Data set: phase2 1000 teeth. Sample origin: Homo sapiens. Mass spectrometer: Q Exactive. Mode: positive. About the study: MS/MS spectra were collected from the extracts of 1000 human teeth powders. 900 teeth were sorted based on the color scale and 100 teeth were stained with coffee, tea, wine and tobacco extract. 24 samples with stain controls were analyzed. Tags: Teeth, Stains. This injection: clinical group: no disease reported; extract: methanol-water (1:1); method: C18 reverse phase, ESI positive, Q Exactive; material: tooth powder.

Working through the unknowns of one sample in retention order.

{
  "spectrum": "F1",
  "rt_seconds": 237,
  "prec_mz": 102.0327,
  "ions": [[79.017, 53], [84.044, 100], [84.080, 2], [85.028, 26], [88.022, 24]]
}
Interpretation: No annotation.

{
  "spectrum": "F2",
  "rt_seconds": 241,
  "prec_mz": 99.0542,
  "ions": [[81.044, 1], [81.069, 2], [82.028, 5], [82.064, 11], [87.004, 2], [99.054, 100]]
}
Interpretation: Mass differences fit NH3 to 82.028, H2O to 81.044. Likely formula C4H6N2O ([M+H]+, ion C4H7N2O+).

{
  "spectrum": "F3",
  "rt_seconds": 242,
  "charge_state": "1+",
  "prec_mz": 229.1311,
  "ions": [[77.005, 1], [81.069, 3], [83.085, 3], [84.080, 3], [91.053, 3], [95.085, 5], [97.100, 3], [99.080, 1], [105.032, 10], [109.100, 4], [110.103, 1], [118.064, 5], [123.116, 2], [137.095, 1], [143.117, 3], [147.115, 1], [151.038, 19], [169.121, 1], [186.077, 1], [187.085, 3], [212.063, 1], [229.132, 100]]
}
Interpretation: Mass differences fit C3H6 to 187.085. Likely formula C14H16N2O ([M+H]+, ion C14H17N2O+). (p = 0.84).
Structure candidates for C14H16N2O [M+H]+, most likely first: 4-benzylidene-2-(2-methylpropyl)-1H-imidazol-5-one, CC(C)CC1=NC(=Cc2ccccc2)C(=O)N1 51%; other 49%

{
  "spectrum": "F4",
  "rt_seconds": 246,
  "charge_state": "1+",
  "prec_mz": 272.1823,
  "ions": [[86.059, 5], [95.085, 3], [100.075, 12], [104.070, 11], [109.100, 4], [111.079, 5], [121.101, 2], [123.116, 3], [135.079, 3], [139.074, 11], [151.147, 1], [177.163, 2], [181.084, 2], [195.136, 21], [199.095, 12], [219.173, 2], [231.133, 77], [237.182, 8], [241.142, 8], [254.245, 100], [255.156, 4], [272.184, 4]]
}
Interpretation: The ion is C14H26NO4+. This scan alone may not settle the call. Some main peaks are unassigned, so the spectrum may be mixed.

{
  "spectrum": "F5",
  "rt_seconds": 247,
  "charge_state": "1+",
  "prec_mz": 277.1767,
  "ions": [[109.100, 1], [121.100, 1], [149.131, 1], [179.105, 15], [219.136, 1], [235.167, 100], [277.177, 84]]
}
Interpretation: Mass differences fit C2H2O to 235.167. Likely formula C17H24O3 ([M+H]+, ion C17H25O3+). (p = 0.74).
Structure candidates for C17H24O3 [M+H]+, most likely first: (3,6-ditert-butyl-2-formylphenyl) acetate, CC(=O)Oc1c(C(C)(C)C)ccc(C(C)(C)C)c1C=O 9%; (2,6-ditert-butyl-4-formylphenyl) acetate, CC(=O)Oc1c(C(C)(C)C)cc(C=O)cc1C(C)(C)C 4%; CC(=O)OC=C1C=C(C(C)(C)C)C(=O)C(C(C)(C)C)=C1 3%; other 84%

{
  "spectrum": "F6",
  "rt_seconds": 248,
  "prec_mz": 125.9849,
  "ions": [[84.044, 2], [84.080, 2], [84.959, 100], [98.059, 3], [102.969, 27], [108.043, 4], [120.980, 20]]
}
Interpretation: Likely calcium adduct ion: CaC3H4NO2+. (p = 0.65)

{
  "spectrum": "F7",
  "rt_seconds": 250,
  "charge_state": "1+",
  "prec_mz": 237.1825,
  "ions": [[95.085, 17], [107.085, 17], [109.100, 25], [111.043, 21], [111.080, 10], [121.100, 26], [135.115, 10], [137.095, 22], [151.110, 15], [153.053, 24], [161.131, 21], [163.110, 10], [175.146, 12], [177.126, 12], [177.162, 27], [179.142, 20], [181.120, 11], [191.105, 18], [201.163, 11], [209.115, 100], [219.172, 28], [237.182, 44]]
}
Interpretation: Mass differences fit H2O to 219.172, 2 H2O to 201.163, C4H8 to 181.120, C2H4O2 to 177.162. Likely formula C15H24O2 ([M+H]+, ion C15H25O2+). (p = 0.81).
Structure candidates for C15H24O2 [M+H]+, most likely first: Isoacoron, CC1CCC2(CC1=O)C(C)CC(=O)C2C(C)C 14%; other 86%

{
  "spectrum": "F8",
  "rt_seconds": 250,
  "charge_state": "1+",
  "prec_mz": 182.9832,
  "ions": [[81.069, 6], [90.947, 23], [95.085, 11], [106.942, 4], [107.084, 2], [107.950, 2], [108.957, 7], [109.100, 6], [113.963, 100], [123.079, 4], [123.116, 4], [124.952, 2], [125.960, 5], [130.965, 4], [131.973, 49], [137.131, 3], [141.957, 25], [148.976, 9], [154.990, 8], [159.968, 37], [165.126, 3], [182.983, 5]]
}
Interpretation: Likely inorganic or metal-containing ion. (p = 0.80)

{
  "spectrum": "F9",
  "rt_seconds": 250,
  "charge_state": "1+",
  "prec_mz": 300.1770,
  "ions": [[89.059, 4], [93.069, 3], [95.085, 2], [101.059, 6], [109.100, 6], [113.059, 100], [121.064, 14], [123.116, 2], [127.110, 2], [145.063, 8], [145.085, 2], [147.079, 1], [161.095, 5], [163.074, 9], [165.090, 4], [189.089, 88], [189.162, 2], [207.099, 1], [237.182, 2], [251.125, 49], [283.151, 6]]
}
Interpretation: Likely formula C15H22O5 ([M+NH4]+, ion C15H26NO5+). (p = 0.86)

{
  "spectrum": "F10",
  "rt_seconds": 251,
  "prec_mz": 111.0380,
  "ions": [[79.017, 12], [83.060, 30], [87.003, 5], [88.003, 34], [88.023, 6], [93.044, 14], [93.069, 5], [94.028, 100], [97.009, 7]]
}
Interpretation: Not annotated.

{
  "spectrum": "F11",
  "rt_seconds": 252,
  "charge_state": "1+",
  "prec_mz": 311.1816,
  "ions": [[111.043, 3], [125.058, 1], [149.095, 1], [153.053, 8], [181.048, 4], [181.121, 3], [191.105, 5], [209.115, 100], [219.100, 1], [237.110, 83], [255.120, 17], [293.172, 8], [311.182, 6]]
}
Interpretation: Mass differences fit C4H8 to 255.120. Likely formula C17H26O5 ([M+H]+, ion C17H27O5+). (p = 0.83)

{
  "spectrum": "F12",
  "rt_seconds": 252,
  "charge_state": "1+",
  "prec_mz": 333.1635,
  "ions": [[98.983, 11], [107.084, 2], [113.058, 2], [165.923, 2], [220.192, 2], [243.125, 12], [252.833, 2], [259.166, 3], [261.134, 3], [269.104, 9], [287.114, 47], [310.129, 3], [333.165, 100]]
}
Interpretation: Tentative composition C17H26NaO5+. This scan alone may not settle the call.

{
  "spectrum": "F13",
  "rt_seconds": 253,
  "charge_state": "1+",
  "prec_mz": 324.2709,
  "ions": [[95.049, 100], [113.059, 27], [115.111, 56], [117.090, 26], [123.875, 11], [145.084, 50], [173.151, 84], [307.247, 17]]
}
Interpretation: Likely formula C16H34O5 ([M+NH4]+, ion C16H38NO5+). Likely class: Organooxygen compounds. This scan alone may not settle the call. (p = 0.86).
Structure candidates for C16H34O5 [M+NH4]+, most likely first: CCCCOCC(C)OCC(C)OCC(C)OCC(C)O 37%; 3-[3-[3-(3-butoxypropoxy)propoxy]propoxy]propan-1-ol, CCCCOCCCOCCCOCCCOCCCO 13%; 2-[2-[2-(2-butoxypropoxy)propoxy]propoxy]propan-1-ol, CCCCOC(C)COC(C)COC(C)COC(C)CO 3%; other 47%

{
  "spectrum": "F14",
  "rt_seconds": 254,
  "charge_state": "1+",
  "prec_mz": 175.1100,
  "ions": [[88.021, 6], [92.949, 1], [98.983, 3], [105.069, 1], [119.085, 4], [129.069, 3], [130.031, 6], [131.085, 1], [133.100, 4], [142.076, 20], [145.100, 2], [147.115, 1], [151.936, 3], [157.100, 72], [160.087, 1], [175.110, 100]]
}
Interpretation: Mass differences fit H2O to 157.100. Likely formula C12H14O ([M+H]+, ion C12H15O+). (p = 0.86)

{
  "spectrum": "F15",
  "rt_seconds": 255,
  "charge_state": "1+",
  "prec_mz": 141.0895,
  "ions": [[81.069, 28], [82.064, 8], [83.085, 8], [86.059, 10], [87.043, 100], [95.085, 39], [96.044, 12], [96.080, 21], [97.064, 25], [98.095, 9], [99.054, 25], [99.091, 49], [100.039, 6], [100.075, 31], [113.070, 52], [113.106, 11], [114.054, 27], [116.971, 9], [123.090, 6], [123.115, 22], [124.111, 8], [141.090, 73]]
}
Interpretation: Mass differences fit CH2O2 to 95.085, C2H4O2 to 81.069. The ion is C8H13O2+.
